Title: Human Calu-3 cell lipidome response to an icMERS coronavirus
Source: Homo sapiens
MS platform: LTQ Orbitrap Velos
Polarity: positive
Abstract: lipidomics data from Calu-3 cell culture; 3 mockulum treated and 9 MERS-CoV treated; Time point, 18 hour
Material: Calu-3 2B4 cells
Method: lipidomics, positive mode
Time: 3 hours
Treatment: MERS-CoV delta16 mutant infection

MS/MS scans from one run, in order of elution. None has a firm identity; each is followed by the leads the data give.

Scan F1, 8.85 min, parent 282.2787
95.0852 / 7 (C7H11+ loss of C11H25NO), 97.1008 / 11 (C7H13+ loss of C11H23NO), 100.0754 / 6 (C5H10NO+ loss of C13H26), 109.1009 / 7 (C8H13+ loss of C10H23NO), 111.0802 / 5 (C7H11O+ loss of C11H25N), 111.1166 / 9 (C8H15+ loss of C10H21NO), 114.0911 / 9 (C6H12NO+ loss of C12H24), 121.1010 / 7 (C9H13+ loss of C9H23NO), 123.1167 / 4 (C9H15+ loss of C9H21NO), 125.0960 / 4 (C8H13O+ loss of C10H23N), 128.1068 / 8 (C7H14NO+ loss of C11H22), 135.1168 / 11 (C10H15+ loss of C8H21NO), 139.1116 / 4 (C9H15O+ loss of C9H21N), 142.1225 / 7 (C8H16NO+ loss of C10H20), 149.1324 / 9 (C11H17+ loss of C7H19NO), 156.1382 / 5 (C9H18NO+ loss of C9H18), 163.1480 / 7, 170.1538 / 4 (C10H20NO+ loss of C8H16), 177.1637 / 6, 247.2420 / 35 (C18H31+ loss of H2O + NH3), 265.2523 / 31 (C18H33O+ loss of NH3), 282.2789 / 100 (C18H36NO+ (precursor))
-> Tentatively the lipid FA 18:1 amide (C18H35NO, [M+H]+).

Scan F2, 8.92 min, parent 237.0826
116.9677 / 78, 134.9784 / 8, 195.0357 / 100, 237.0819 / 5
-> Reads as calcium adduct ion (CaC8H21O3S+).

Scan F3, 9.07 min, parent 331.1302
101.0594 / 5 (C5H9O2+), 175.0153 / 66 (C6H8O4P+ loss of C9H16O2), 227.0466 / 6 (C10H12O4P+ loss of C5H12O2), 231.0779 / 20 (C10H16O4P+ loss of C5H8O2), 275.0677 / 18 (C11H16O6P+ loss of C4H8), 331.1299 / 100 (C15H24O6P+ (precursor))
-> Ion formula probably C15H24O6P+.
Ranked candidates for C15H23O6P [M+H]+: CCCCOP(=O)(OCC1(CO)COC1)Oc1ccccc1 (in silico): 15% | none of these: 85%

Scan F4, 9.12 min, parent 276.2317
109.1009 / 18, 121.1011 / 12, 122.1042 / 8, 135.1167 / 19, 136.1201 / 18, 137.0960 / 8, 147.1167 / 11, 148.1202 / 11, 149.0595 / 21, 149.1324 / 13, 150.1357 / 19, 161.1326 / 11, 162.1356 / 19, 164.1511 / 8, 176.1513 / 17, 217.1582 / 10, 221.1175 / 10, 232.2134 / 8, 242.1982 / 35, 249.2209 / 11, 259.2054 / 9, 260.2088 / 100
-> Ion formula C18H30NO+; adduct and structure open. A better scan would help confirm this. Some main peaks are unassigned, so the spectrum may be mixed.

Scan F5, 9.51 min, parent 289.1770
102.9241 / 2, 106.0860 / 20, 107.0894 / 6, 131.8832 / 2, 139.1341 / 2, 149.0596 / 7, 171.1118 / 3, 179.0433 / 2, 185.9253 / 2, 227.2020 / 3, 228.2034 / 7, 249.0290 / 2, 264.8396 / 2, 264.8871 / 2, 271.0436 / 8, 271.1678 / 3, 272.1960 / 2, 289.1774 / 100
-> Ion formula probably C16H26NaO3+. This ion alone may not settle the call.

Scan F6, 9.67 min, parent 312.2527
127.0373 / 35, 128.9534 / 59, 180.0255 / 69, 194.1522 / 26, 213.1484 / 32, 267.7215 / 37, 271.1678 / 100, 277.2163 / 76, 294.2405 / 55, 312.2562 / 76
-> Ion formula C18H34NO3+; adduct and structure open. A better scan would help confirm this.

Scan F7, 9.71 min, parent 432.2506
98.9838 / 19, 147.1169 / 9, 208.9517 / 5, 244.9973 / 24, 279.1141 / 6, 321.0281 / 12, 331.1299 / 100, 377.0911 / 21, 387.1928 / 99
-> Mass differences fit C2H7N to 387.1928. Low-mass fragments fit 147.1169 C11H15+. Formula: undetermined. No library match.

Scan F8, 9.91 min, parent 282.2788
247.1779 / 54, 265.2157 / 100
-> Ion formula probably C18H36NO+. Some main peaks are unassigned, so the spectrum may be mixed.

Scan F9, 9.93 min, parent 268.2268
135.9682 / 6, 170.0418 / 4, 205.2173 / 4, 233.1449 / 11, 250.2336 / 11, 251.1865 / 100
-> Ion formula probably C16H30NO2+.

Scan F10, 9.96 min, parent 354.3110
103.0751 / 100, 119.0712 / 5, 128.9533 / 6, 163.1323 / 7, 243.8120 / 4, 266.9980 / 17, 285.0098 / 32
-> Reads as siloxane background ion. A better scan would help confirm this.

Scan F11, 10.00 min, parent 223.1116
105.0332 / 19 (C7H5O+ loss of C9H10), 117.0696 / 5 (C9H9+ loss of C7H6O), 145.0647 / 73 (C10H9O+ loss of C6H6), 164.9575 / 4, 205.1010 / 20 (C16H13+ loss of H2O), 207.0322 / 50, 209.0115 / 9, 223.1117 / 100 (C16H15O+ (precursor))
-> C16H15O+; most likely C16H14O as [M+H]+. No structure assigned.
Ranked candidates for C16H14O [M+H]+: Dypnone, CC(=CC(=O)c1ccccc1)c1ccccc1: 27% | 2-methyl-1,3-diphenylprop-2-en-1-one, CC(=Cc1ccccc1)C(=O)c1ccccc1: 4% | none of these: 69%

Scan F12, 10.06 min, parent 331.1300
101.0594 / 6 (C5H9O2+), 175.0154 / 64 (C6H8O4P+ loss of C9H16O2), 227.0468 / 5 (C10H12O4P+ loss of C5H12O2), 231.0780 / 19 (C10H16O4P+ loss of C5H8O2), 275.0678 / 18 (C11H16O6P+ loss of C4H8), 331.1302 / 100 (C15H24O6P+ (precursor))
-> Ion formula probably C15H24O6P+.
Ranked candidates for C15H23O6P [M+H]+: CCCCOP(=O)(OCC1(CO)COC1)Oc1ccccc1 (in silico): 15% | none of these: 85%

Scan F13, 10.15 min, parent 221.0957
105.0332 / 5 (C7H5O+ loss of C9H8), 115.0541 / 5 (C9H7+ loss of C7H6O), 125.0594 / 1, 133.1013 / 1, 137.0595 / 3, 143.0492 / 6 (C10H7O+ loss of C6H6), 151.1119 / 1, 165.0545 / 7, 165.0908 / 1, 175.1119 / 1, 178.0778 / 1, 193.1012 / 16 (C15H13+ loss of CO), 193.1221 / 8, 203.0855 / 4 (C16H11+ loss of H2O), 203.1411 / 1, 221.0965 / 100 (C16H13O+ (precursor))
-> C16H13O+; most likely C16H12O as [M+H]+. No structure assigned.
Ranked candidates for C16H12O [M+H]+: 2,5-diphenylfuran, c1ccc(-c2ccc(-c3ccccc3)o2)cc1: 46% | none of these: 54%

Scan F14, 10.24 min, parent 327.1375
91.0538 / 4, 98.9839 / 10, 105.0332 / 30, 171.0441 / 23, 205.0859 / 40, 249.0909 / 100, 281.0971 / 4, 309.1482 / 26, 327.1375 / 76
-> Mass differences fit C6H6 to 249.0909. Candidate ion formulas, none certain: C20H20FO3+ (score 0.11, explains 75%). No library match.

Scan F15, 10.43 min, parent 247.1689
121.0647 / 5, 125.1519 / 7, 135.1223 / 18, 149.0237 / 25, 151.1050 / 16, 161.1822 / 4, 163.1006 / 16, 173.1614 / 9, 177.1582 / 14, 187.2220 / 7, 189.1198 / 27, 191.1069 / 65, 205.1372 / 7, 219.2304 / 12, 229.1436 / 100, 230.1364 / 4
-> Ion formula C16H23O2+; adduct and structure open. A better scan would help confirm this. Some main peaks are unassigned, so the spectrum may be mixed.

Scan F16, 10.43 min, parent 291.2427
128.9529 / 1, 149.0592 / 1, 207.1361 / 2, 217.1181 / 1, 221.1529 / 2, 274.2163 / 13 (C18H28NO+ loss of NH3), 275.2198 / 3, 291.2429 / 100 (C18H31N2O+ (precursor))
-> C18H31N2O+; most likely C18H30N2O as [M+H]+. No structure assigned. A better scan would help confirm this.

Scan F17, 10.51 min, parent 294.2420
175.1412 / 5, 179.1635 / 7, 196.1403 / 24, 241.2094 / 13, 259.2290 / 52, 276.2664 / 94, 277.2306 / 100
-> Ion formula C18H32NO2+; adduct and structure open. A better scan would help confirm this. Some main peaks are unassigned, so the spectrum may be mixed.

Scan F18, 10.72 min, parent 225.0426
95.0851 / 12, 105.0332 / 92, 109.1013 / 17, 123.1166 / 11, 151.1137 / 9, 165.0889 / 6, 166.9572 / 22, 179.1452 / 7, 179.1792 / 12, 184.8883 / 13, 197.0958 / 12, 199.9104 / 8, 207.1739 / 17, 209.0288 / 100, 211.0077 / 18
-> Formula: undetermined. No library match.

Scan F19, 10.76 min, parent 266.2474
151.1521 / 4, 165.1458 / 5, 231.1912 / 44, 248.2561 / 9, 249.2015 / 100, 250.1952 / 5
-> Ion formula C17H32NO+; adduct and structure open. A better scan would help confirm this. Some main peaks are unassigned, so the spectrum may be mixed.

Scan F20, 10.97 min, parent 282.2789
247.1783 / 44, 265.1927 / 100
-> Ion formula C18H36NO+; adduct and structure open. A better scan would help confirm this. Some main peaks are unassigned, so the spectrum may be mixed.

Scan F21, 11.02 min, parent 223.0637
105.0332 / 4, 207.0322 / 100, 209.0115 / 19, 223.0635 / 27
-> Reads as siloxane background ion.

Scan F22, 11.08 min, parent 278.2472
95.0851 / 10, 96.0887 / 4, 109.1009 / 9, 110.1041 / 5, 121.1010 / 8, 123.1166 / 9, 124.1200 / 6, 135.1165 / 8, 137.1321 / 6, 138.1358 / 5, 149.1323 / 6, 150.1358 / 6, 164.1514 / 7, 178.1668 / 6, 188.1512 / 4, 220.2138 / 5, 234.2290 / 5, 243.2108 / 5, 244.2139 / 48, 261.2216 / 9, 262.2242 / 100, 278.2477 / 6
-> Ion formula probably C18H32NO+. A better scan would help confirm this. Some main peaks are unassigned, so the spectrum may be mixed.
